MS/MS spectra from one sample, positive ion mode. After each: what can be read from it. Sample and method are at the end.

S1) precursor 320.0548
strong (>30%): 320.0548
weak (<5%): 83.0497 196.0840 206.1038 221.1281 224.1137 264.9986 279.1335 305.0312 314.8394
Small ions: 83.0497 C5H7O+. Retention 10.3 min.

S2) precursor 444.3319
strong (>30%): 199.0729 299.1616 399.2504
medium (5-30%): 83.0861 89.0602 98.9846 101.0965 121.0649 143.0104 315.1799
Ion C24H46NO6+, likely [M+NH4]+ of C24H42O6; structure open. Some main peaks are unassigned, so the spectrum may be mixed. Retention 10.3 min.

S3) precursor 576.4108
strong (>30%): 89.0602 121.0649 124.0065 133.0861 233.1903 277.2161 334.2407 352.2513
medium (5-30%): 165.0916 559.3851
Neutral losses: NH3 to 559.3851. Small ions: 165.0916 C10H13O2+, 133.0861 C6H13O3+, 121.0649 C8H9O+, 89.0602 C4H9O2+. Often a marker: 133.0861 (polyethylene glycol unit), 89.0602 (polyethylene glycol unit); isomers are possible. Retention 10.3 min.

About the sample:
Acquired on: Q Exactive
This injection: run type: blank
Data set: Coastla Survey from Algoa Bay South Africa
